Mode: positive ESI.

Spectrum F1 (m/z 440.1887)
**TALL, >30%** 423.159 405.148 391.135 377.157 [C20H25O7+ (loss of CH5NO2)] 373.125 363.143 [C19H23O7+ (loss of C2H7NO2)] 359.147 [C20H23O6+ (loss of CH7NO3)] 345.131 [C19H21O6+ (loss of C2H9NO3)] 327.121 [C19H19O5+ (loss of C2H11NO4)] 72.011
Identity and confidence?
Ion formula C21H30NO9+; adduct and structure open. Confidence 0.99. Retention 335 s.

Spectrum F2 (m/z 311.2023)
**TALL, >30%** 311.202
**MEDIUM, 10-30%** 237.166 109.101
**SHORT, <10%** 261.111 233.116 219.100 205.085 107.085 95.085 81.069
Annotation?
Small ions: 109.101 C8H13+, 107.085 C8H11+, 95.085 C7H11+, 81.069 C6H9+. No confident formula. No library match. Retention 363 s.

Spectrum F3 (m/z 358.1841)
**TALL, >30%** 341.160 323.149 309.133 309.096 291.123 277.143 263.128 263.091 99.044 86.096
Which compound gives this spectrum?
Small ions: 99.044 C5H7O2+, 86.096 C5H12N+. Often a marker: 86.096 (leucine or isoleucine immonium); isomers are possible. No confident formula. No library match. Retention 340 s.

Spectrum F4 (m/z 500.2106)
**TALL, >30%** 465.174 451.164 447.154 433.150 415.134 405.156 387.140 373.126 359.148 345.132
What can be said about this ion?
Ion formula probably C23H34NO11+. Retention 330 s.

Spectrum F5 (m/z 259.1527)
**TALL, >30%** 259.153 [C13H23O5+ precursor] 203.127 [C10H19O4+ (loss of C3H4O)] 189.111 [C9H17O4+ (loss of C4H6O)] 125.095 [C8H13O+ (loss of C5H10O4)] 97.101 [C7H13+ (loss of C6H10O5)]
**MEDIUM, 10-30%** 171.101 [C9H15O3+ (loss of C4H8O2)] 153.090 [C9H13O2+ (loss of C4H10O3)] 135.080 [C9H11O+ (loss of C4H12O4)] 107.085 [C8H11+ (loss of C5H12O5)] 83.085 [C6H11+ (loss of C7H12O5)]
Identity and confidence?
Ion C13H23O5+, likely [M+H]+ of C13H22O5; structure open. Confidence 0.85. Retention 362 s.
Candidates for C13H22O5 [M+H]+, with the chance of each: COC(=O)CCCCCCCC(=O)OCC1CO1 (in silico) 0.05; 9-[(3-methyloxiran-2-yl)methoxy]-9-oxononanoic acid, CC1OC1COC(=O)CCCCCCCC(=O)O 0.04; 10-(oxiran-2-ylmethoxy)-10-oxodecanoic acid, O=C(O)CCCCCCCCC(=O)OCC1CO1 0.03; other 0.88

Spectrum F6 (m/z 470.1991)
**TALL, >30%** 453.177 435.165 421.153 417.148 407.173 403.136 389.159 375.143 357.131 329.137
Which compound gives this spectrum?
Ion C22H32NO10+, likely [M+NH4]+ of C22H28O10; structure open. Retention 314 s.

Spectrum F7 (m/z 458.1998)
**TALL, >30%** 423.163 [C21H27O9+ (loss of H2O + NH3)] 409.148 [C20H25O9+ (loss of CH7NO)] 405.147 391.135 381.156 373.124 363.142 [C19H23O7+ (loss of C2H9NO3)] 345.131 [C19H21O6+ (loss of C2H11NO4)] 331.115 [C18H19O6+ (loss of C3H13NO4)] 303.121
Which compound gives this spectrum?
Ion C21H32NO10+, likely [M+NH4]+ of C21H28O10; structure open. Confidence 0.95. Retention 355 s.

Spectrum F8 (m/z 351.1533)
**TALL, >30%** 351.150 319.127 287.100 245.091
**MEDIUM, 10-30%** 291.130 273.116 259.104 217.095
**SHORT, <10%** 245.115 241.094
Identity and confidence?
Mass differences fit CH4O to 319.127. Tentative formulas, best first: C17H23N2O6+ 0.45. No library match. Retention 333 s.

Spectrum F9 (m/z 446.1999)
**TALL, >30%** 411.163 [C20H27O9+ (loss of H2O + NH3)] 397.149 379.137 [C19H23O8+ (loss of CH9NO2)] 361.126 [C19H21O7+ (loss of CH11NO3)] 351.142 [C18H23O7+ (loss of C2H9NO3)] 337.127 [C17H21O7+ (loss of C3H11NO3)] 333.132 [C18H21O6+ (loss of C2H11NO4)] 319.116 [C17H19O6+ (loss of C3H13NO4)] 291.121 72.092
What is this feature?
Ion C20H32NO10+, likely [M+NH4]+ of C20H28O10; structure open. Confidence 0.87. Retention 351 s.

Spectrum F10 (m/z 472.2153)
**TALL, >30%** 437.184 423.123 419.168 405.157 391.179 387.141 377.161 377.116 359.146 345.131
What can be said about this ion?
Ion C22H34NO10+, likely [M+NH4]+ of C22H30O10; structure open. Retention 347 s.

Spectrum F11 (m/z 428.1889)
**TALL, >30%** 411.160 393.149 379.137 [C19H23O8+ (loss of CH7NO)] 365.158 [C19H25O7+ (loss of CH5NO2)] 361.126 [C19H21O7+ (loss of CH9NO2)] 351.142 [C18H23O7+ (loss of C2H7NO2)] 347.148 [C19H23O6+ (loss of CH7NO3)] 333.131 [C18H21O6+ (loss of C2H9NO3)] 301.106 [C17H17O5+ (loss of C3H13NO4)] 287.126 [C17H19O4+ (loss of C3H11NO5)]
What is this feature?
Ion C20H30NO9+, likely [M+NH4]+ of C20H26O9; structure open. Confidence 0.97. Retention 345 s.

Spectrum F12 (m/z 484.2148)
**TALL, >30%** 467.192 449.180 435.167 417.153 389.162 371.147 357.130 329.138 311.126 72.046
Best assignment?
Ion C23H34NO10+, likely [M+NH4]+ of C23H30O10; structure open. Retention 359 s.

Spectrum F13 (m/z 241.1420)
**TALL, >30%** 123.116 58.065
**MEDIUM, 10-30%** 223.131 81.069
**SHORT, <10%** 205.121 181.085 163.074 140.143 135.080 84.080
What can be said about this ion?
Ion C13H21O4+, likely [M+H]+ of C13H20O4; structure open. Much of the strong signal is not assigned to this ion. Retention 346 s.

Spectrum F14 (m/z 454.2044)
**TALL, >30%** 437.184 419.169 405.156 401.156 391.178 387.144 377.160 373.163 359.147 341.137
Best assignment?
Ion formula C22H32NO9+; adduct and structure open. Retention 340 s.

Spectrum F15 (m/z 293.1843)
**TALL, >30%** 146.117 [C7H16NO2+ (loss of C9H9NO)] 120.080 [C8H10N+ (loss of C8H15NO3)]
**MEDIUM, 10-30%** 293.185 [C16H25N2O3+ precursor] 86.096 [C5H12N+]
**SHORT, <10%** 275.128 247.131 [C15H19O3+ (loss of CH6N2)] 233.114 233.078 215.105 [C14H15O2+ (loss of C2H10N2O)] 187.111 [C13H15O+ (loss of C3H10N2O2)]
Annotation?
[M+H]+ of C16H24N2O3; a weak lead is COC(=O)C(CC(C)C)NC(=O)C(N)Cc1ccccc1 or something close to it. Confidence 0.51. Retention 319 s.
Candidates for C16H24N2O3 [M+H]+, with the chance of each: COC(=O)C(CC(C)C)NC(=O)C(N)Cc1ccccc1 0.36; other 0.64

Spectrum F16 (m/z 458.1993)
**TALL, >30%** 441.177 423.166 409.154 405.151 391.137 [C20H23O8+ (loss of CH9NO2)] 363.142 [C19H23O7+ (loss of C2H9NO3)] 345.131 [C19H21O6+ (loss of C2H11NO4)] 331.115 [C18H19O6+ (loss of C3H13NO4)] 317.136 [C18H21O5+ (loss of C3H11NO5)] 117.054 [C5H9O3+]
Best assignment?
Ion C21H32NO10+, likely [M+NH4]+ of C21H28O10; structure open. Confidence 0.90. Retention 317 s.

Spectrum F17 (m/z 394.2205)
**TALL, >30%** 394.221 [C21H32NO6+ precursor] 376.211 268.168 [C18H22NO+ (loss of C3H10O5)] 150.091 [C9H12NO+] 91.054 [C7H7+]
**MEDIUM, 10-30%** 377.157 359.147 358.201 286.178 [C18H24NO2+ (loss of C3H8O4)] 158.096 [C11H12N+]
What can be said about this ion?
Ion C21H32NO6+, likely [M+H]+ of C21H31NO6; structure open. Confidence 0.88. Retention 355 s.

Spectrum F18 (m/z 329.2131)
**TALL, >30%** 329.212 [C18H33O3S+ precursor] 227.181 [C14H27S+ (loss of C4H6O3)] 95.085 [C7H11+] 83.085 [C6H11+]
**MEDIUM, 10-30%** 189.163 [C14H21+ (loss of C4H12O3S)] 141.036 [C7H9OS+ (loss of C11H24O2)] 119.085 [C9H11+] 109.101 [C8H13+] 103.038 [C4H7O3+] 81.069 [C6H9+]
Identity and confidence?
Ion formula probably C18H33O3S+. This spectrum alone may not be enough to confirm it. Confidence 0.60. Retention 372 s.

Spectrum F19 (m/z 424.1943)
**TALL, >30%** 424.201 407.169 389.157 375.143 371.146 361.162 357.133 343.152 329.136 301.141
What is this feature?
Mass differences fit H2O + NH3 to 389.157. No confident formula. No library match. Retention 340 s.

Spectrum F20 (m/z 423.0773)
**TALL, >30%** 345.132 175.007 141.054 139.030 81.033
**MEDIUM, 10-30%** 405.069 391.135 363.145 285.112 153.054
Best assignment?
Small ions: 153.054 C8H9O3+, 141.054 C7H9O3+, 81.033 C5H5O+. No confident formula. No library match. Retention 362 s.

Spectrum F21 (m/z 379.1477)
**TALL, >30%** 379.146 [C18H23N2O7+ precursor] 291.132 [C15H19N2O4+ (loss of C3H4O3)]
**MEDIUM, 10-30%** 351.153 [C17H23N2O6+ (loss of CO)] 259.107 [C14H15N2O3+ (loss of C4H8O4)]
**SHORT, <10%** 319.125 305.111 [C15H17N2O5+ (loss of C3H6O2)] 301.114 [C13H19NO7+•] 277.118 273.122 [C15H17N2O3+ (loss of C3H6O4)] 241.095
Identity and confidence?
Ion formula probably C18H23N2O7+. Confidence 0.89. Retention 324 s.

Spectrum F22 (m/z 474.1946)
**TALL, >30%** 439.156 425.140 421.140 411.162 [C20H27O9+ (loss of CH5NO2)] 407.131 [C20H23O9+ (loss of CH9NO2)] 379.137 [C19H23O8+ (loss of C2H9NO3)] 365.121 [C18H21O8+ (loss of C3H11NO3)] 361.125 [C19H21O7+ (loss of C2H11NO4)] 347.111 [C18H19O7+ (loss of C3H13NO4)] 301.106
What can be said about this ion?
Ion C21H32NO11+, likely [M+NH4]+ of C21H28O11; structure open. Confidence 0.97. Retention 326 s.

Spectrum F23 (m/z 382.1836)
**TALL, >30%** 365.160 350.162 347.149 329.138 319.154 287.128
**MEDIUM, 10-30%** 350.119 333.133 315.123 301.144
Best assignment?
Ion formula C19H28NO7+; adduct and structure open. A better scan would help confirm this. Retention 351 s.

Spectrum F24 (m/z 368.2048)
**TALL, >30%** 368.206 [C19H30NO6+ precursor] 308.184 [C17H26NO4+ (loss of C2H4O2)]
**MEDIUM, 10-30%** 351.142 102.054 [C4H8NO2+] 95.085 [C7H11+]
**SHORT, <10%** 333.131 248.163 [C15H22NO2+ (loss of C4H8O4)] 216.137 [C14H18NO+ (loss of C5H12O5)] 155.106 [C9H15O2+] 94.065 [C6H8N+]
What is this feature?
Ion C19H30NO6+, likely [M+H]+ of C19H29NO6; structure open. Confidence 0.79. Retention 334 s.

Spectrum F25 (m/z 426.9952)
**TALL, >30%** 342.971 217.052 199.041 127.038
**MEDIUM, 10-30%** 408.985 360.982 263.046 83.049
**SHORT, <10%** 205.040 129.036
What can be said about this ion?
Mass differences fit H2O to 408.985. Small ions: 127.038 C6H7O3+, 83.049 C5H7O+. No confident formula. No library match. Retention 321 s.

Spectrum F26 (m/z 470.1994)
**TALL, >30%** 453.171 435.158 421.144 407.168 [C21H27O8+ (loss of CH5NO2)] 403.130 393.151 [C20H25O8+ (loss of C2H7NO2)] 375.141 [C20H23O7+ (loss of C2H9NO3)] 361.125 [C19H21O7+ (loss of C3H11NO3)] 357.131 [C20H21O6+ (loss of C2H11NO4)] 315.121
Which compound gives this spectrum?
Ion formula C22H32NO10+; adduct and structure open. Confidence 1.00. Retention 360 s.

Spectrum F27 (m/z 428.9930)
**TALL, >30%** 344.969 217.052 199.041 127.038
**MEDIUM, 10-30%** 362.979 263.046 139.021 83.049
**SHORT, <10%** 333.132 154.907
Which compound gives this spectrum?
Small ions: 127.038 C6H7O3+, 83.049 C5H7O+. No confident formula. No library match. Retention 321 s.

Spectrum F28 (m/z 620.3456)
**TALL, >30%** 117.054 [C5H9O3+]
**MEDIUM, 10-30%** 161.080 [C7H13O4+] 59.049 [C3H7O+]
**SHORT, <10%** 620.355
What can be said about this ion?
[M+NH4]+ of C26H50O15; best candidate, uncertain: COC(=O)COCCOCCOCCOCCOCCOCCOCCOCCOCCOCCOCC(=O)OC. Confidence 0.60. Retention 332 s.
Candidates for C26H50O15 [M+NH4]+, with the chance of each: COC(=O)COCCOCCOCCOCCOCCOCCOCCOCCOCCOCCOCC(=O)OC 0.60; O=C(O)CCOCCOCCOCCOCCOCCOCCOCCOCCOCCOCCOCCC(=O)O 0.04; other 0.36

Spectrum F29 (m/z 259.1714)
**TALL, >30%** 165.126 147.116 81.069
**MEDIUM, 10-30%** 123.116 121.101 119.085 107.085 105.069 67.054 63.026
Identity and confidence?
Small ions: 123.116 C9H15+, 81.069 C6H9+, 67.054 C5H7+. Tentative formulas, best first: C14H27O2S+ 0.47. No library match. Retention 359 s.

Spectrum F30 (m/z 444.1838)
**TALL, >30%** 427.155 409.143 395.129 391.129 381.150 377.118 363.141 [C19H23O7+ (loss of CH7NO3)] 349.126 [C18H21O7+ (loss of C2H9NO3)] 331.115 [C18H19O6+ (loss of C2H11NO4)] 289.106
Annotation?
Ion formula C20H30NO10+; adduct and structure open. Confidence 1.00. Retention 321 s.

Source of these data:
Listed for the study as a whole: environmental samples, Synechococcus
MS platform: Q Exactive Plus
Preparation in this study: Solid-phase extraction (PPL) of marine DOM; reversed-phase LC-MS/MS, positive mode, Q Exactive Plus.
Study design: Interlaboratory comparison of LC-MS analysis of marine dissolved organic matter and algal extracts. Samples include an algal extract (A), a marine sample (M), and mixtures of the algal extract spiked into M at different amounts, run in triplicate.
Material: marine dissolved organic matter mixed with algal extract
Method: positive mode MS2, Q Exactive Plus
Study: DOM Inter-Laboratory-LCMS-2021-Lab030
